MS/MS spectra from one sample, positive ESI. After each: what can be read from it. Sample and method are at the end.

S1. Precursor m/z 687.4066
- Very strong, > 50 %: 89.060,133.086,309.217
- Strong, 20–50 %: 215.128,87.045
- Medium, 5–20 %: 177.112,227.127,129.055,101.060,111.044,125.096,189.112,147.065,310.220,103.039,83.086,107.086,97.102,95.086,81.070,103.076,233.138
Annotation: Small ions: 107.086 C8H11+, 103.076 C5H11O2+, 103.039 C4H7O3+, 101.060 C5H9O2+, 97.102 C7H13+, 95.086 C7H11+, 89.060 C4H9O2+, 87.045 C4H7O2+, 83.086 C6H11+, 81.070 C6H9+. Commonly read as 89.060 (polyethylene glycol unit), though other structures fit. Ranked ion formulas (unconfirmed): C34H59N2O12+ 0.18. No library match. It comes off at 298 s.

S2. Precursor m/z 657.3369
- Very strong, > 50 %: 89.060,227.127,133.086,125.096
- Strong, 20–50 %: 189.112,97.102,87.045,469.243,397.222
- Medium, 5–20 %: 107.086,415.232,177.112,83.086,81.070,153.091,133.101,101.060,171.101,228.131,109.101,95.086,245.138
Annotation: Small ions: 109.101 C8H13+, 107.086 C8H11+, 101.060 C5H9O2+, 97.102 C7H13+, 95.086 C7H11+, 89.060 C4H9O2+, 87.045 C4H7O2+, 83.086 C6H11+, 81.070 C6H9+. Commonly read as 89.060 (polyethylene glycol unit), though other structures fit. Ranked ion formulas (unconfirmed): C35H49N2O10+ 0.09. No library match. It comes off at 298 s.

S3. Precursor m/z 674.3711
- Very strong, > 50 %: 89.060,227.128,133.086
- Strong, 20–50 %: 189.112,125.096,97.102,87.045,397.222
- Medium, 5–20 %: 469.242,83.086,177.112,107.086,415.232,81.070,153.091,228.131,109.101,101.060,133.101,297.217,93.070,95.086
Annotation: Small ions: 109.101 C8H13+, 107.086 C8H11+, 101.060 C5H9O2+, 97.102 C7H13+, 95.086 C7H11+, 93.070 C7H9+, 89.060 C4H9O2+, 87.045 C4H7O2+, 83.086 C6H11+, 81.070 C6H9+. Commonly read as 89.060 (polyethylene glycol unit), though other structures fit. Ranked ion formulas (unconfirmed): C31H57NNaO13+ 0.15. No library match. It comes off at 299 s.

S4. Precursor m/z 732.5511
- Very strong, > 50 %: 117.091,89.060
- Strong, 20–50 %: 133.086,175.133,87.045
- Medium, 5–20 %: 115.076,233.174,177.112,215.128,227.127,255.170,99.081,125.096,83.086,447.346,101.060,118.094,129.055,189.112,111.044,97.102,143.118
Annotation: Tentatively PPG (12), CC(O)COC(C)COC(C)COC(C)COC(C)COC(C)COC(C)COC(C)COC(C)COC(C)COC(C)COC(C)CO (C36H74O13, [M+NH4]+). It comes off at 299 s.
Peak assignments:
  83.086 C6H11+
  87.045 C4H7O2+
  89.060 C4H9O2+
  97.102 C7H13+
  99.081 C6H11O+
  101.060 C5H9O2+
  111.044 C6H7O2+
  115.076 C6H11O2+
  117.091 C6H13O2+
  125.096 C8H13O+
  129.055 C6H9O3+
  175.133 C9H19O3+
  189.112 C9H17O4+
  215.128 C11H19O4+
  233.174 C12H25O4+
Chance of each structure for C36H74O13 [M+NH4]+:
  PPG (12), CC(O)COC(C)COC(C)COC(C)COC(C)COC(C)COC(C)COC(C)COC(C)COC(C)COC(C)COC(C)CO (0.67)
  OCCCOCCCOCCCOCCCOCCCOCCCOCCCOCCCOCCCOCCCOCCCOCCCO (0.05)
  not listed (0.28)

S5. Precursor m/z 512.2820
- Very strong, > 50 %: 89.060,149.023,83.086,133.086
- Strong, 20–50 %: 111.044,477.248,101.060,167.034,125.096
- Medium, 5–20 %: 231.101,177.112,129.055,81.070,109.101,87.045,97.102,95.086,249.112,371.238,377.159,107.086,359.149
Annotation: Neutral losses: H2O + NH3 to 477.248. Small ions: 109.101 C8H13+, 107.086 C8H11+, 101.060 C5H9O2+, 97.102 C7H13+, 95.086 C7H11+, 89.060 C4H9O2+, 87.045 C4H7O2+, 83.086 C6H11+, 81.070 C6H9+. Commonly read as 89.060 (polyethylene glycol unit), though other structures fit. Ranked ion formulas (unconfirmed): C24H43NNaO9+ 0.09. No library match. It comes off at 299 s.

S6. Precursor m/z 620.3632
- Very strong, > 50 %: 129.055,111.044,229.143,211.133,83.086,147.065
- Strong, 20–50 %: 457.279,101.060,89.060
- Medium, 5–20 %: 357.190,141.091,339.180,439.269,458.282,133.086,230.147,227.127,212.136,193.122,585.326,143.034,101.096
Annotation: Likely formula C30H50O12 ([M+NH4]+, ion C30H54NO12+). It comes off at 300 s.
Peak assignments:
  83.086 C6H11+
  89.060 C4H9O2+
  101.060 C5H9O2+
  101.096 C6H13O+
  111.044 C6H7O2+
  129.055 C6H9O3+
  141.091 C8H13O2+
  143.034 C6H7O4+
  147.065 C6H11O4+
  193.122 C12H17O2+
  211.133 C12H19O3+
  227.127 C12H19O4+
  229.143 C12H21O4+
  339.180 C18H27O6+
  357.190 C18H29O7+
  439.269 C24H39O7+
  457.279 C24H41O8+
  585.326 C30H49O11+
Chance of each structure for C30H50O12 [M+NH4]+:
  O=C(O)CCCCC(=O)OCCCCCCOC(=O)CCCCC(=O)OCCCCCCOC(=O)CCCCC(=O)O (in silico) (0.21)
  not listed (0.79)

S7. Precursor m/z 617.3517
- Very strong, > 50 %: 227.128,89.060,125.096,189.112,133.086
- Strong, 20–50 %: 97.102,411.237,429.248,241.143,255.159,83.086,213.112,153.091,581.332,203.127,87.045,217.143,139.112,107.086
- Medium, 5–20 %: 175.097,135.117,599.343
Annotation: Tentative composition C31H53O12+. It comes off at 300 s.
Peak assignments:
  83.086 C6H11+
  87.045 C4H7O2+
  89.060 C4H9O2+
  97.102 C7H13+
  107.086 C8H11+
  125.096 C8H13O+
  135.117 C10H15+
  139.112 C9H15O+
  153.091 C9H13O2+
  175.097 C8H15O4+
  189.112 C9H17O4+
  203.127 C10H19O4+
  213.112 C11H17O4+
  217.143 C11H21O4+
  227.128 C12H19O4+
  241.143 C13H21O4+
  255.159 C14H23O4+
  411.237 C22H35O7+
  429.248 C22H37O8+
  581.332 C31H49O10+
  599.343 C31H51O11+

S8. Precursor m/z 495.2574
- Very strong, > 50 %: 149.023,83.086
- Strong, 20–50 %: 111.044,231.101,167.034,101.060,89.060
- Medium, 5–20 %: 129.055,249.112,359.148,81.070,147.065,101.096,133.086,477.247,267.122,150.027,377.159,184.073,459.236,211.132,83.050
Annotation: Likely formula C26H38O9 ([M+H]+, ion C26H39O9+). It comes off at 300 s.
Peak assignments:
  81.070 C6H9+
  83.050 C5H7O+
  83.086 C6H11+
  89.060 C4H9O2+
  101.060 C5H9O2+
  101.096 C6H13O+
  111.044 C6H7O2+
  129.055 C6H9O3+
  147.065 C6H11O4+
  149.023 C8H5O3+
  167.034 C8H7O4+
  211.132 C12H19O3+
  231.101 C14H15O3+
  249.112 C14H17O4+
  267.122 C14H19O5+
  377.159 C20H25O7+
  477.247 C26H37O8+
Chance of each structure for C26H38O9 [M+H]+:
  O=C(O)CCCCC(=O)OCCCCCCOC(=O)c1ccc(C(=O)OCCCCCCO)cc1 (0.14)
  not listed (0.86)

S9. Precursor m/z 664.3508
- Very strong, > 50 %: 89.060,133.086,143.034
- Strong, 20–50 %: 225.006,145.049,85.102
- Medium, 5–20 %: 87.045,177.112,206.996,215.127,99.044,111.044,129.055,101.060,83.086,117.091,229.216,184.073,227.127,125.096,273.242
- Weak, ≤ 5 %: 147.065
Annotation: Small ions: 111.044 C6H7O2+, 101.060 C5H9O2+, 99.044 C5H7O2+, 89.060 C4H9O2+, 87.045 C4H7O2+, 85.102 C6H13+, 83.086 C6H11+. Commonly read as 89.060 (polyethylene glycol unit), though other structures fit. Ranked ion formulas (unconfirmed): C35H54NO9S+ 0.09. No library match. It comes off at 300 s.

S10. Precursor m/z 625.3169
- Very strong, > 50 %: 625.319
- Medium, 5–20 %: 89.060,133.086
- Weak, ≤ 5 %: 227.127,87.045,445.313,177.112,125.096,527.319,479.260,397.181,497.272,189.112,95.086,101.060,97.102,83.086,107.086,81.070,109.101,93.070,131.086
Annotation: Likely formula C30H50O12 ([M+Na]+, ion C30H50NaO12+). This ion alone may not settle the call. It comes off at 301 s.
Peak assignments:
  81.070 C6H9+
  83.086 C6H11+
  87.045 C4H7O2+
  89.060 C4H9O2+
  93.070 C7H9+
  95.086 C7H11+
  97.102 C7H13+
  101.060 C5H9O2+
  107.086 C8H11+
  109.101 C8H13+
  125.096 C8H13O+
  131.086 C10H11+
  189.112 C9H17O4+
  227.127 C12H19O4+
  445.313 C22H46NaO7+
  479.260 C24H40NaO8+
  497.272 C24H42NaO9+
  527.319 C26H48NaO9+
  625.319 precursor

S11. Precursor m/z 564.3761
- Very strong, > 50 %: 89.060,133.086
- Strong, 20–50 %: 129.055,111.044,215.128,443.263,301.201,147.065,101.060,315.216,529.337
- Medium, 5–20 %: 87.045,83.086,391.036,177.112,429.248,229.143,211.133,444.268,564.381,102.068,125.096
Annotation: Small ions: 101.060 C5H9O2+, 89.060 C4H9O2+, 87.045 C4H7O2+, 83.086 C6H11+. Commonly read as 89.060 (polyethylene glycol unit), though other structures fit. Ranked ion formulas (unconfirmed): C28H54NO10+ 0.14. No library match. It comes off at 301 s.

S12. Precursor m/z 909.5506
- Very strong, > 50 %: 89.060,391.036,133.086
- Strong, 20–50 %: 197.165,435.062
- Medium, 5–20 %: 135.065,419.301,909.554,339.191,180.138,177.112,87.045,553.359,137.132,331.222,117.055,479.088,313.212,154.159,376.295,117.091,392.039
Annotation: Small ions: 154.159 C10H20N+, 137.132 C10H17+, 117.055 C5H9O3+, 89.060 C4H9O2+, 87.045 C4H7O2+. Commonly read as 89.060 (polyethylene glycol unit), though other structures fit. No formula scored well. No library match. It comes off at 301 s.

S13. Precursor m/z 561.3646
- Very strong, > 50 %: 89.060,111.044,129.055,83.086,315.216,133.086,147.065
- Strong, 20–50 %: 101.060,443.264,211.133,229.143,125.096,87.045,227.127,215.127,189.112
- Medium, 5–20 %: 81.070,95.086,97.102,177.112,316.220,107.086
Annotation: Small ions: 111.044 C6H7O2+, 107.086 C8H11+, 101.060 C5H9O2+, 97.102 C7H13+, 95.086 C7H11+, 89.060 C4H9O2+, 87.045 C4H7O2+, 83.086 C6H11+, 81.070 C6H9+. Commonly read as 89.060 (polyethylene glycol unit), though other structures fit. Ranked ion formulas (unconfirmed): C29H53O10+ 0.48. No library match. It comes off at 301 s.

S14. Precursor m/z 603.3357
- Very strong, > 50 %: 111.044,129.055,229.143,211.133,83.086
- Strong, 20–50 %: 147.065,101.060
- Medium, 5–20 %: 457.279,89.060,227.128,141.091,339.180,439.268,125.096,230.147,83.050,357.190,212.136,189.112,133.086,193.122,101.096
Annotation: Tentative composition C30H51O12+. It comes off at 301 s.
Peak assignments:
  83.050 C5H7O+
  83.086 C6H11+
  89.060 C4H9O2+
  101.060 C5H9O2+
  101.096 C6H13O+
  111.044 C6H7O2+
  125.096 C8H13O+
  129.055 C6H9O3+
  141.091 C8H13O2+
  147.065 C6H11O4+
  189.112 C9H17O4+
  193.122 C12H17O2+
  211.133 C12H19O3+
  227.128 C12H19O4+
  229.143 C12H21O4+
  339.180 C18H27O6+
  357.190 C18H29O7+
  439.268 C24H39O7+
  457.279 C24H41O8+

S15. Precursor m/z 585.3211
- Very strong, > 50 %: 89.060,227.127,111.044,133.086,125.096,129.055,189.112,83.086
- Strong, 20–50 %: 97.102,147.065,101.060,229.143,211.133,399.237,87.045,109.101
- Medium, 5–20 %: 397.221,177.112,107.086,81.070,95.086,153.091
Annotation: Small ions: 109.101 C8H13+, 107.086 C8H11+, 101.060 C5H9O2+, 97.102 C7H13+, 95.086 C7H11+, 89.060 C4H9O2+, 87.045 C4H7O2+, 83.086 C6H11+, 81.070 C6H9+. Commonly read as 89.060 (polyethylene glycol unit), though other structures fit. Ranked ion formulas (unconfirmed): C30H50O9P+ 0.10. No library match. It comes off at 302 s.

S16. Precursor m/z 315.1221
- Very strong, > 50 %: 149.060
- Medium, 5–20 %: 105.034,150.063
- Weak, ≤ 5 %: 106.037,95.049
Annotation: Likely Diethylene glycol dibenzoate, O=C(OCCOCCOC(=O)c1ccccc1)c1ccccc1 or a close isomer (C18H18O5, [M+H]+). It comes off at 302 s.
Peak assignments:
  105.034 C7H5O+
  149.060 C9H9O2+
Chance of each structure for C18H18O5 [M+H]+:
  Diethylene glycol dibenzoate, O=C(OCCOCCOC(=O)c1ccccc1)c1ccccc1 (0.42)
  not listed (0.58)

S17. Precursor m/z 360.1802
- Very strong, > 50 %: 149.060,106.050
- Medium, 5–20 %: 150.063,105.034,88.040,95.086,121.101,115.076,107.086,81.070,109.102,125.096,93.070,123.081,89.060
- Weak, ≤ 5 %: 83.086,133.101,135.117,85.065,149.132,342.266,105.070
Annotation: Tentative composition C20H26NO5+. This scan alone may not settle the call. It comes off at 303 s.
Peak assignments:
  81.070 C6H9+
  83.086 C6H11+
  85.065 C5H9O+
  93.070 C7H9+
  95.086 C7H11+
  105.034 C7H5O+
  107.086 C8H11+
  109.102 C8H13+
  115.076 C6H11O2+
  121.101 C9H13+
  123.081 C8H11O+
  125.096 C8H13O+
  135.117 C10H15+
  149.060 C9H9O2+
  149.132 C11H17+

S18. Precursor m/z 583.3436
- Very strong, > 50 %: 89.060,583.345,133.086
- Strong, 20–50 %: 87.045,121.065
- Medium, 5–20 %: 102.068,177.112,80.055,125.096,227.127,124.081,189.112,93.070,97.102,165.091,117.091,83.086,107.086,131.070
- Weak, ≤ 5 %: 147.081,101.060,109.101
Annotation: Small ions: 107.086 C8H11+, 97.102 C7H13+, 93.070 C7H9+, 89.060 C4H9O2+, 87.045 C4H7O2+, 83.086 C6H11+. Commonly read as 89.060 (polyethylene glycol unit), though other structures fit. Ranked ion formulas (unconfirmed): C26H51N2O12+ 0.12. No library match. It comes off at 304 s.

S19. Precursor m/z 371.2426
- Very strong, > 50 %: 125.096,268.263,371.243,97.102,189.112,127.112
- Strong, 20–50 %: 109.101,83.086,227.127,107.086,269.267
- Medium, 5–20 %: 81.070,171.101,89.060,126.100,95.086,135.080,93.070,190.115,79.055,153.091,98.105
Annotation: Likely formula C20H34O6 ([M+H]+, ion C20H35O6+). It comes off at 305 s.
Peak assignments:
  79.055 C6H7+
  81.070 C6H9+
  83.086 C6H11+
  89.060 C4H9O2+
  93.070 C7H9+
  95.086 C7H11+
  97.102 C7H13+
  107.086 C8H11+
  109.101 C8H13+
  125.096 C8H13O+
  127.112 C8H15O+
  135.080 C9H11O+
  153.091 C9H13O2+
  171.101 C9H15O3+
  189.112 C9H17O4+
  227.127 C12H19O4+
  371.243 precursor

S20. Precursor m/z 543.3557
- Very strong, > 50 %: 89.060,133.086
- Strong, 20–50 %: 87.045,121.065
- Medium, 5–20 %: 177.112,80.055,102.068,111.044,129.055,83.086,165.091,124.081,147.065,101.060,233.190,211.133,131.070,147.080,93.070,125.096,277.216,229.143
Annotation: Small ions: 101.060 C5H9O2+, 93.070 C7H9+, 89.060 C4H9O2+, 87.045 C4H7O2+, 83.086 C6H11+. Commonly read as 89.060 (polyethylene glycol unit), though other structures fit. No formula scored well. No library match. It comes off at 305 s.

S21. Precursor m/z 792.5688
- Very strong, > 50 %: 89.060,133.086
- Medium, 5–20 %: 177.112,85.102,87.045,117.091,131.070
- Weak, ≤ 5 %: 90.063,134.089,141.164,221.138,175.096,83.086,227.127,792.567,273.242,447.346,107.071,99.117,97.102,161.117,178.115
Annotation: [M+NH4]+ of C38H78O15; a weak lead is CCCCCCCCCCOCCOCCOCCOCCOCCOCCOCCOCCOCCOCCOCCOCCOCCOCCO or something close to it. Likely class: Organooxygen compounds. It comes off at 310 s.
Peak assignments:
  85.102 C6H13+
  87.045 C4H7O2+
  89.060 C4H9O2+
  117.091 C6H13O2+
  131.070 C6H11O3+
  792.567 precursor
Chance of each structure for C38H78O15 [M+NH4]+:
  CCCCCCCCCCOCCOCCOCCOCCOCCOCCOCCOCCOCCOCCOCCOCCOCCOCCO (0.69)
  not listed (0.31)

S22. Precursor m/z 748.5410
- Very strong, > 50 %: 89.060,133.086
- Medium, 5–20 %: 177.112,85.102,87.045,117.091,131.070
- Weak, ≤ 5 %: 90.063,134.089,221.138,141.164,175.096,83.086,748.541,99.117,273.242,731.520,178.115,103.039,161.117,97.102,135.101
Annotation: [M+NH4]+ of C36H74O14; a weak lead is CCCCCCCCCCOCCOCCOCCOCCOCCOCCOCCOCCOCCOCCOCCOCCOCCO or something close to it. Likely class: Organooxygen compounds. It comes off at 310 s.
Peak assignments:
  85.102 C6H13+
  87.045 C4H7O2+
  89.060 C4H9O2+
  117.091 C6H13O2+
  131.070 C6H11O3+
  748.541 precursor
Chance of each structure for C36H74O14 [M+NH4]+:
  CCCCCCCCCCOCCOCCOCCOCCOCCOCCOCCOCCOCCOCCOCCOCCOCCO (0.58)
  not listed (0.42)

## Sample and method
Listed for the study as a whole: Homo sapiens, environmental samples
Acquired on: Orbitrap (Q-Exactive)
Preparation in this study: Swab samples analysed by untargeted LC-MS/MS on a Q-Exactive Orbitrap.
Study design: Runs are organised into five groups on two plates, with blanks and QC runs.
Material: swab
